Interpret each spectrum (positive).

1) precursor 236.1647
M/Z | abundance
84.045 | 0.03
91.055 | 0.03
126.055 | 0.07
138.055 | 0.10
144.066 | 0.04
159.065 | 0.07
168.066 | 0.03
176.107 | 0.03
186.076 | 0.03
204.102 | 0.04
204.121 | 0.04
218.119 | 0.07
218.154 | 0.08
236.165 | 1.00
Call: Ion C14H22NO2+, likely [M+H]+ of C14H21NO2; structure open. (p = 0.82). Elutes at 0.7 min.
Fragment ions: 236.165 C14H22NO2+ precursor; 218.154 C14H20NO+ (loss of H2O); 138.055 C7H8NO2+ (loss of C7H14); 126.055 C6H8NO2+ (loss of C8H14); 91.055 C7H7+ (loss of C7H15NO2); 84.045 C4H6NO+ (loss of C10H16O)

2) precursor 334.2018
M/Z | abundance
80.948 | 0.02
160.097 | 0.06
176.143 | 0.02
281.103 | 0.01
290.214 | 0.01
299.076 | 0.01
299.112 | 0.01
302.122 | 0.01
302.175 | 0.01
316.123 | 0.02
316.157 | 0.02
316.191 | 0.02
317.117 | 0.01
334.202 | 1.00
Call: Tentative composition C19H28NO4+. Elutes at 0.7 min.

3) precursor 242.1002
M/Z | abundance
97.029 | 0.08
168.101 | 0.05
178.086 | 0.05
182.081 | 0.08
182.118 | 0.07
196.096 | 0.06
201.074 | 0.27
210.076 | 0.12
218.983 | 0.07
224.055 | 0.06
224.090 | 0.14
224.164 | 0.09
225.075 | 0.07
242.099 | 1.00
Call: Precursor loses NH3 to 225.075, H2O to 224.090, CH4O to 210.076, C2H4O2 to 182.081. No formula scored well. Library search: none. Elutes at 0.7 min.

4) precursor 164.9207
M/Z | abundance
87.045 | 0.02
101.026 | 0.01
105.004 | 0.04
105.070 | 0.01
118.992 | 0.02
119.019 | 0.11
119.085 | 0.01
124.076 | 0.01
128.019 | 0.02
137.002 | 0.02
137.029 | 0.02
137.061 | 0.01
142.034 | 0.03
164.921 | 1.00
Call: No formula scored well. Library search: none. Elutes at 0.7 min.

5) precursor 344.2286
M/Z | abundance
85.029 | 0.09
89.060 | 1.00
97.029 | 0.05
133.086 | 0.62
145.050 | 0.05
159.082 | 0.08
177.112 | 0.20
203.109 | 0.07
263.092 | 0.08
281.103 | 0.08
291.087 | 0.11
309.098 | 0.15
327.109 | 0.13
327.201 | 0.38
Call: Likely heptaethylene glycol, OCCOCCOCCOCCOCCOCCOCCO or a close isomer (C14H30O8, [M+NH4]+). (p = 0.87). Elutes at 0.8 min.
Possible structures for C14H30O8 [M+NH4]+ (probability): heptaethylene glycol, OCCOCCOCCOCCOCCOCCOCCO: 0.14; other: 0.86
Fragment ions: 177.112 C8H17O4+ (loss of C6H17NO4); 159.082 C11H11O+ (loss of C3H23NO7); 145.050 C6H9O4+ (loss of C8H25NO4); 133.086 C6H13O3+; 97.029 C5H5O2+; 89.060 C4H9O2+; 85.029 C4H5O2+

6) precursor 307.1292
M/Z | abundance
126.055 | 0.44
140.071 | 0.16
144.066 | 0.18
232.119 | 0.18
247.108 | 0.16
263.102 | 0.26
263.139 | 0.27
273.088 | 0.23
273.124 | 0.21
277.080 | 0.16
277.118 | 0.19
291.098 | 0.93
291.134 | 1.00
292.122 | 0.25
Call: Tentative composition C15H19N2O5+. Another ion of the same compound would help confirm this. (p = 0.51). Elutes at 0.8 min.
Fragment ions: 291.098 C14H15N2O5+ (loss of CH4); 273.088 C14H13N2O4+ (loss of CH6O); 263.139 C14H19N2O3+ (loss of CO2); 247.108 C13H15N2O3+ (loss of C2H4O2); 144.066 C6H10NO3+ (loss of C9H9NO2); 140.071 C7H10NO2+ (loss of C8H9NO3); 126.055 C6H8NO2+ (loss of C9H11NO3)

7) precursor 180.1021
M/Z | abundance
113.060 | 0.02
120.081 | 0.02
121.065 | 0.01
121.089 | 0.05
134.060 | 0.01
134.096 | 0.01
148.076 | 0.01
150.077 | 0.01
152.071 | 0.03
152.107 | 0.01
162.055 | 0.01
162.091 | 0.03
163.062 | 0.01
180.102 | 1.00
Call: Ion C10H14NO2+, likely [M+H]+ of C10H13NO2; structure open. Class: Pyridines and derivatives. (p = 0.86). Elutes at 1.0 min.
Fragment ions: 180.102 C10H14NO2+ precursor; 162.091 C10H12NO+ (loss of H2O); 152.107 C9H14NO+ (loss of CO); 152.071 C8H10NO2+ (loss of C2H4); 148.076 C9H10NO+ (loss of CH4O); 134.096 C9H12N+ (loss of CH2O2); 134.060 C8H8NO+ (loss of C2H6O); 121.089 C8H11N+•; 121.065 C8H9O+ (loss of C2H5NO); 120.081 C8H10N+ (loss of C2H4O2); 113.060 C6H9O2+ (loss of C4H5N)

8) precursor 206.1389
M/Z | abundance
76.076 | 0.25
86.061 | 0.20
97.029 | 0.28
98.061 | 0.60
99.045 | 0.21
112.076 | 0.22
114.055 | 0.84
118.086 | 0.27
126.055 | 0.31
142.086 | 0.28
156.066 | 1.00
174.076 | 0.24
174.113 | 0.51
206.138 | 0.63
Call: The ion is C9H20NO4+. (p = 0.94). Elutes at 1.0 min.
Fragment ions: 206.138 C9H20NO4+ precursor; 174.113 C8H16NO3+ (loss of CH4O); 142.086 C7H12NO2+ (loss of C2H8O2); 126.055 C6H8NO2+ (loss of C3H12O2); 118.086 C5H12NO2+ (loss of C4H8O2); 112.076 C6H10NO+ (loss of C3H10O3); 99.045 C5H7O2+ (loss of C4H13NO2); 98.061 C5H8NO+ (loss of C4H12O3); 97.029 C5H5O2+ (loss of C4H15NO2); 86.061 C4H8NO+ (loss of C5H12O3); 76.076 C3H10NO+ (loss of C6H10O3)

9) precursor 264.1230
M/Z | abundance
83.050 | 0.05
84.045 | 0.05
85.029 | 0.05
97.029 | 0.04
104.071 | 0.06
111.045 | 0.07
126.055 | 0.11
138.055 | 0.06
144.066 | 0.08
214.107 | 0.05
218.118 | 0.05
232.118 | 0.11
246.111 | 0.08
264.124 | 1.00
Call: The ion is C14H18NO4+. (p = 1.00). Elutes at 1.0 min.
Fragment ions: 264.124 C14H18NO4+ precursor; 218.118 C13H16NO2+ (loss of CH2O2); 214.107 C10H16NO4+ (loss of C4H2); 144.066 C6H10NO3+ (loss of C8H8O); 138.055 C7H8NO2+ (loss of C7H10O2); 126.055 C6H8NO2+ (loss of C8H10O2); 111.045 C6H7O2+ (loss of C8H11NO2); 104.071 C4H10NO2+ (loss of C10H8O2); 97.029 C5H5O2+ (loss of C9H13NO2); 85.029 C4H5O2+ (loss of C10H13NO2); 84.045 C4H6NO+ (loss of C10H12O3); 83.050 C5H7O+ (loss of C9H11NO3)

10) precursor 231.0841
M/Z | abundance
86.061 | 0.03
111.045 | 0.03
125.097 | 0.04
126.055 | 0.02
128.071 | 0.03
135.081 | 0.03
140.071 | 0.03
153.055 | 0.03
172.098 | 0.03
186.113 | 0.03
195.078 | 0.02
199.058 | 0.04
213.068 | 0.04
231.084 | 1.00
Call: The ion is C8H16NaO6+. Another ion of the same compound would help confirm this. Elutes at 1.0 min.

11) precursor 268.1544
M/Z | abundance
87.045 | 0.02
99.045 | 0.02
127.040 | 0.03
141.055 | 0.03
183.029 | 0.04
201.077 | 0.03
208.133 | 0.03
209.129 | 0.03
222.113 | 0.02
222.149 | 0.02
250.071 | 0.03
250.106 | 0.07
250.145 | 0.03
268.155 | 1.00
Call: The ion is C14H22NO4+. (p = 0.91). Elutes at 1.1 min.
Fragment ions: 268.155 C14H22NO4+ precursor; 250.145 C14H20NO3+ (loss of H2O); 222.149 C13H20NO2+ (loss of CH2O2); 222.113 C12H16NO3+ (loss of C2H6O); 208.133 C12H18NO2+ (loss of C2H4O2); 141.055 C7H9O3+ (loss of C7H13NO); 127.040 C6H7O3+ (loss of C8H15NO); 99.045 C5H7O2+ (loss of C9H15NO2); 87.045 C4H7O2+ (loss of C10H15NO2)

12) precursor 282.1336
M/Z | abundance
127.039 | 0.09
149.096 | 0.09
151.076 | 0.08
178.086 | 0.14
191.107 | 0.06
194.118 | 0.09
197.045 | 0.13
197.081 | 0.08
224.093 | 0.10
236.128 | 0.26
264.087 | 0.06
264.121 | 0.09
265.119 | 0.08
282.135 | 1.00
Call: Tentatively CC(=O)CC(C)NC(Cc1ccc(O)c(O)c1)C(=O)O or a related isomer (C14H19NO5, [M+H]+). (p = 0.68). Elutes at 1.5 min.
Fragment ions: 282.135 C14H20NO5+ precursor; 236.128 C13H18NO3+ (loss of CH2O2); 224.093 C11H14NO4+ (loss of C3H6O); 197.081 C10H13O4+ (loss of C4H7NO); 197.045 C9H9O5+ (loss of C5H11N); 194.118 C11H16NO2+ (loss of C3H4O3); 191.107 C12H15O2+ (loss of C2H5NO3); 178.086 C10H12NO2+ (loss of C4H8O3); 151.076 C9H11O2+ (loss of C5H9NO3); 149.096 C10H13O+ (loss of C4H7NO4); 127.039 C6H7O3+ (loss of C8H13NO2)

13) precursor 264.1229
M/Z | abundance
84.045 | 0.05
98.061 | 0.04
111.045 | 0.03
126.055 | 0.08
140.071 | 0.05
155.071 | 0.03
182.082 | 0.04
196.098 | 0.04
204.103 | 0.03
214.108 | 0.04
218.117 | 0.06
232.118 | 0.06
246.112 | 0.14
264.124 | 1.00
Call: The ion is C14H18NO4+. (p = 1.00). Elutes at 1.9 min.
Fragment ions: 264.124 C14H18NO4+ precursor; 214.108 C10H16NO4+ (loss of C4H2); 204.103 C12H14NO2+ (loss of C2H4O2); 196.098 C10H14NO3+ (loss of C4H4O); 182.082 C9H12NO3+ (loss of C5H6O); 155.071 C8H11O3+ (loss of C6H7NO); 140.071 C7H10NO2+ (loss of C7H8O2); 126.055 C6H8NO2+ (loss of C8H10O2); 111.045 C6H7O2+ (loss of C8H11NO2); 98.061 C5H8NO+ (loss of C9H10O3); 84.045 C4H6NO+ (loss of C10H12O3)

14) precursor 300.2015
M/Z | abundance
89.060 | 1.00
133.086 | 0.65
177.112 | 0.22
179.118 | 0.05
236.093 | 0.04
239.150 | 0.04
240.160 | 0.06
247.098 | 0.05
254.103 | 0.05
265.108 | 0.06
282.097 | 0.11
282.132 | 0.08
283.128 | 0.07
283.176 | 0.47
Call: Tentative composition C12H30NO7+. This spectrum alone may not be enough to confirm it. (p = 0.63). Elutes at 2.1 min.
Possible structures for C12H26O7 [M+NH4]+ (probability): Hexaethylene glycol, OCCOCCOCCOCCOCCOCCO: 0.46; other: 0.54
Fragment ions: 283.176 C12H27O7+ (loss of NH3); 239.150 C10H23O6+ (loss of C2H7NO); 133.086 C6H13O3+ (loss of C6H17NO4); 89.060 C4H9O2+

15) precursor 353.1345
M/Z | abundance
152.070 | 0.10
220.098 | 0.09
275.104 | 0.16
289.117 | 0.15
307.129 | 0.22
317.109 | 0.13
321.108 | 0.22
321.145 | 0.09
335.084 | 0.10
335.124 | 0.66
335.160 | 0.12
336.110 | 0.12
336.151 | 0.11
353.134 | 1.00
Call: Tentative composition C16H21N2O7+. Elutes at 2.1 min.

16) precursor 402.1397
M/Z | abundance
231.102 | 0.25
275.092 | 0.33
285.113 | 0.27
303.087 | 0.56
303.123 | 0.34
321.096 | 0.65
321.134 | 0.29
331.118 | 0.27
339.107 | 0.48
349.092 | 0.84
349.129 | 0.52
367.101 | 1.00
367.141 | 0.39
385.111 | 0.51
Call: Ion C17H24NO10+, likely [M+NH4]+ of C17H20O10; structure open. Elutes at 2.1 min.

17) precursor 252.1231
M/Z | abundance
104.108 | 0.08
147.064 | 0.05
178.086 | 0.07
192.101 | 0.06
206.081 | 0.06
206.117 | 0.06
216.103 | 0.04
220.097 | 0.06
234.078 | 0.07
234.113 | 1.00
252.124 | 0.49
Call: Ion C13H18NO4+, likely [M+H]+ of C13H17NO4; structure open. (p = 0.84). Elutes at 2.1 min.
Fragment ions: 252.124 C13H18NO4+ precursor; 234.113 C13H16NO3+ (loss of H2O); 220.097 C12H14NO3+ (loss of CH4O); 216.103 C13H14NO2+ (loss of 2 H2O); 206.081 C11H12NO3+ (loss of C2H6O); 178.086 C10H12NO2+ (loss of C3H6O2); 104.108 C5H14NO+ (loss of C8H4O3)

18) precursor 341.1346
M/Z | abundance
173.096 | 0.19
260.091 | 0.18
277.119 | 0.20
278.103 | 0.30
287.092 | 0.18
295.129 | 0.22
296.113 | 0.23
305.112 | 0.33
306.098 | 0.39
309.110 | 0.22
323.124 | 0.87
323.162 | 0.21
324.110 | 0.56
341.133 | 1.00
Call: Precursor loses NH3 to 324.110, CH4O to 309.110, H2O + NH3 to 306.098, CH3NO to 296.113. No formula scored well. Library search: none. Elutes at 2.2 min.

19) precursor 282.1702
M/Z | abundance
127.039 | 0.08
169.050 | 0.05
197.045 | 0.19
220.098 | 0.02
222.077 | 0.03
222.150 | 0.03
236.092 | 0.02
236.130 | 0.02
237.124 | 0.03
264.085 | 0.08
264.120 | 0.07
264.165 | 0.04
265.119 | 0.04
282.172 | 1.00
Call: The ion is C15H24NO4+. Elutes at 2.4 min.

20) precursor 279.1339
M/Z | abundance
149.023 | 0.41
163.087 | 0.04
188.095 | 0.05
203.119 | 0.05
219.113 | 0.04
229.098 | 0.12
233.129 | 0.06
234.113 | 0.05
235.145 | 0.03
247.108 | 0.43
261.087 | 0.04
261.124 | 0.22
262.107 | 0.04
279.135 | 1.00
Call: Ion C14H19N2O4+, likely [M+H]+ of C14H18N2O4; structure open. (p = 0.71). Elutes at 2.6 min.
Fragment ions: 279.135 C14H19N2O4+ precursor; 261.124 C14H17N2O3+ (loss of H2O); 247.108 C13H15N2O3+ (loss of CH4O); 235.145 C13H19N2O2+ (loss of CO2); 234.113 C13H16NO3+ (loss of CH3NO); 233.129 C13H17N2O2+ (loss of CH2O2); 229.098 C13H13N2O2+ (loss of CH6O2); 219.113 C12H15N2O2+ (loss of C2H4O2); 203.119 C12H15N2O+ (loss of C2H4O3); 188.095 C11H12N2O+•; 163.087 C9H11N2O+ (loss of C5H8O3); 149.023 C8H5O3+ (loss of C6H14N2O)

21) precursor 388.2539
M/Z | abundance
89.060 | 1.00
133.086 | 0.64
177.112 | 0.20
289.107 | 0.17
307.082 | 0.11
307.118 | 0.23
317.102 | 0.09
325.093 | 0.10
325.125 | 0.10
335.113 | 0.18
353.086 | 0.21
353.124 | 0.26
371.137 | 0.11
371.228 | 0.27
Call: [M+NH4]+ of C16H34O9; best candidate, uncertain: Octaethylene glycol, OCCOCCOCCOCCOCCOCCOCCOCCO. (p = 0.59). Elutes at 2.6 min.
Possible structures for C16H34O9 [M+NH4]+ (probability): Octaethylene glycol, OCCOCCOCCOCCOCCOCCOCCOCCO: 0.59; other: 0.41
Fragment ions: 371.228 C16H35O9+ (loss of NH3); 177.112 C8H17O4+; 133.086 C6H13O3+; 89.060 C4H9O2+

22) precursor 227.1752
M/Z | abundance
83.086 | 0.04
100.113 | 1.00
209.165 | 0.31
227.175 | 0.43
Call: [M+H]+ of C12H22N2O2; best candidate, uncertain: 1,8-diazacyclotetradecane-2,7-dione, O=C1CCCCC(=O)NCCCCCCN1. (p = 0.64). Elutes at 2.8 min.
Possible structures for C12H22N2O2 [M+H]+ (probability): 1,8-diazacyclotetradecane-2,7-dione, O=C1CCCCC(=O)NCCCCCCN1: 0.64; other: 0.36
Fragment ions: 227.175 C12H23N2O2+ precursor; 209.165 C12H21N2O+ (loss of H2O); 100.113 C6H14N+ (loss of C6H9NO2); 83.086 C6H11+ (loss of C6H12N2O2)

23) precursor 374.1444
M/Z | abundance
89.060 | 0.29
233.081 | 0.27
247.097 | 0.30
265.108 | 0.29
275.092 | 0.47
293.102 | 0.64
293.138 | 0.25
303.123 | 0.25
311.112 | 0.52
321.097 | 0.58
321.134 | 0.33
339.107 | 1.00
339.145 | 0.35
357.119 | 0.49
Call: Ion C16H24NO9+, likely [M+NH4]+ of C16H20O9; structure open. (p = 0.98). Elutes at 2.9 min.
Fragment ions: 357.119 C16H21O9+ (loss of NH3); 293.102 C15H17O6+ (loss of CH7NO3); 275.092 C15H15O5+ (loss of CH9NO4); 265.108 C14H17O5+ (loss of C2H7NO4); 247.097 C14H15O4+ (loss of C2H9NO5); 233.081 C13H13O4+ (loss of C3H11NO5); 89.060 C4H9O2+

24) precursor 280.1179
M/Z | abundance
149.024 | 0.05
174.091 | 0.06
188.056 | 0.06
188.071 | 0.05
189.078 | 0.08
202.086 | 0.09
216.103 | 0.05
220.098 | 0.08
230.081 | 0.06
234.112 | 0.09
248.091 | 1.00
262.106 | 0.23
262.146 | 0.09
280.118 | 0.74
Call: The ion is C14H18NO5+. Elutes at 3.0 min.

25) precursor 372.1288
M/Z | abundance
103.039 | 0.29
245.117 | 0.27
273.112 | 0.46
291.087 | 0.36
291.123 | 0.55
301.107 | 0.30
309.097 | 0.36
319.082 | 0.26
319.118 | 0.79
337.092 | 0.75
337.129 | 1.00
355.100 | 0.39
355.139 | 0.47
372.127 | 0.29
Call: The ion is C16H22NO9+. (p = 1.00). Elutes at 3.0 min.
Fragment ions: 372.127 C16H22NO9+ precursor; 337.092 C16H17O8+ (loss of H2O + NH3); 319.082 C16H15O7+ (loss of 2 H2O + NH3); 309.097 C15H17O7+ (loss of CH5NO2); 291.087 C15H15O6+ (loss of CH7NO3); 103.039 C4H7O3+

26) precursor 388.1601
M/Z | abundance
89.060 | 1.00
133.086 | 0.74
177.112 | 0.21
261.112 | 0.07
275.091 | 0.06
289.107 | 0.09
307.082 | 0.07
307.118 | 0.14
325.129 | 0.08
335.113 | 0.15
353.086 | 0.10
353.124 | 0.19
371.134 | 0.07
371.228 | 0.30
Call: Ion C17H26NO9+, likely [M+NH4]+ of C17H22O9; structure open. (p = 0.83). Elutes at 3.0 min.
Fragment ions: 371.134 C17H23O9+ (loss of NH3); 353.124 C17H21O8+ (loss of H2O + NH3); 335.113 C17H19O7+ (loss of 2 H2O + NH3); 325.129 C16H21O7+ (loss of CH5NO2); 307.118 C16H19O6+ (loss of CH7NO3); 307.082 C15H15O7+ (loss of C2H11NO2); 289.107 C16H17O5+ (loss of CH9NO4); 275.091 C15H15O5+ (loss of C2H11NO4); 261.112 C15H17O4+ (loss of C2H9NO5); 177.112 C8H17O4+; 133.086 C6H13O3+; 89.060 C4H9O2+

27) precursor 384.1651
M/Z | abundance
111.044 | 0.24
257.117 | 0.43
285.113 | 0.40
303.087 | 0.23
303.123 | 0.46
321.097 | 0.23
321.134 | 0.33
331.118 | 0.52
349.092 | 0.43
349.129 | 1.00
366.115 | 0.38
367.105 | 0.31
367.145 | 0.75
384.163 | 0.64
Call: Precursor loses H2O + NH3 to 349.129. Small ions: 111.044 C6H7O2+. No formula scored well. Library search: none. Elutes at 3.1 min.

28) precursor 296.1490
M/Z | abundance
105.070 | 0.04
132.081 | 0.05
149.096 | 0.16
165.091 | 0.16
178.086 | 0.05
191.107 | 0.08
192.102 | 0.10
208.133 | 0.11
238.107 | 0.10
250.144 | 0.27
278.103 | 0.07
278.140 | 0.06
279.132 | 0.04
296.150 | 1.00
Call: Ion C15H22NO5+, likely [M+H]+ of C15H21NO5; structure open. (p = 0.88). Elutes at 3.1 min.
Fragment ions: 296.150 C15H22NO5+ precursor; 278.140 C15H20NO4+ (loss of H2O); 250.144 C14H20NO3+ (loss of CH2O2); 238.107 C12H16NO4+ (loss of C3H6O); 208.133 C12H18NO2+ (loss of C3H4O3); 192.102 C11H14NO2+ (loss of C4H8O3); 191.107 C12H15O2+ (loss of C3H7NO3); 165.091 C10H13O2+ (loss of C5H9NO3); 149.096 C10H13O+ (loss of C5H9NO4); 132.081 C9H10N+ (loss of C6H12O5); 105.070 C8H9+ (loss of C7H13NO5)

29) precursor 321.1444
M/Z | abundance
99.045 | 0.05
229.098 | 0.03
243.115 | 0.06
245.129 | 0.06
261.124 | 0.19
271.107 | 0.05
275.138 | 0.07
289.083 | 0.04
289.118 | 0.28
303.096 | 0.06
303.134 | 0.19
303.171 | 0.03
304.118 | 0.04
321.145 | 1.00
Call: The ion is C16H21N2O5+. Elutes at 3.1 min.

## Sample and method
Acquired on: Q Exactive
Method: acidic mobile phase
Run type: pooled QC
Project: 2D-DOM I
Repository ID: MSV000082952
